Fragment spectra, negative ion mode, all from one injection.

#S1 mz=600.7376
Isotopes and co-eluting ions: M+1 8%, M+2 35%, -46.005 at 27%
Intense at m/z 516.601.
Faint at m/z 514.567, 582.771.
Reads as inorganic or metal-containing ion. Confidence 0.65. Eluted at 684 s. CE 35.

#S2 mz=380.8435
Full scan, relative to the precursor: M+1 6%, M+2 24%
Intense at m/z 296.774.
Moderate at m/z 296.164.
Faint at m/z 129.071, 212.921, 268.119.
Reads as inorganic or metal-containing ion. Confidence 0.65. Eluted at 690 s. CE 35.

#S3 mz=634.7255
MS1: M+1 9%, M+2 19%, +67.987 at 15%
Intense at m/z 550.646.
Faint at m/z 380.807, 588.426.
Reads as inorganic or metal-containing ion. Confidence 0.65. Eluted at 677 s. CE 35.

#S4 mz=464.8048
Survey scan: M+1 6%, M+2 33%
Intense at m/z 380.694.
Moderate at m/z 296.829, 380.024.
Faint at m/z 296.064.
Reads as inorganic or metal-containing ion. Confidence 0.65. Eluted at 693 s. CE 35.

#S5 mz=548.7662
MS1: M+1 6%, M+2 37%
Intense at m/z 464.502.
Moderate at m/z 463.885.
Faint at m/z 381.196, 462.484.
Reads as inorganic or metal-containing ion. Confidence 0.65. Eluted at 692 s. CE 35.

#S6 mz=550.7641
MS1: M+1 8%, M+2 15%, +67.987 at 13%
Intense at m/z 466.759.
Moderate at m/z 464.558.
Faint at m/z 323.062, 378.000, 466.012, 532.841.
Reads as inorganic or metal-containing ion. Confidence 0.65. Eluted at 685 s. CE 35.

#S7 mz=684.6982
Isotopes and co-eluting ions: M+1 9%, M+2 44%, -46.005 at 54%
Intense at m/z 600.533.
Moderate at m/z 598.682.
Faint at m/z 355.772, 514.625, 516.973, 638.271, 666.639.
Reads as inorganic or metal-containing ion. Confidence 0.65. Eluted at 683 s. CE 35.

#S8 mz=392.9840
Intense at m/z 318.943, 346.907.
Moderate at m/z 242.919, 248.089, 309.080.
Reads as inorganic or metal-containing ion. Confidence 0.65. Eluted at 697 s. CE 35.

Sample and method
Listed for the study as a whole: Petroselinum crispum, blank sample
MS platform: LTQ-FT (Thermo Fisher Scientific)
Sample metadata: treatment: greenhouse grown, 34S labeled; cultivar: Paramount; tissue: shoot; organism: Petroselinum crispum
Study: LC-MS analysis of parsley
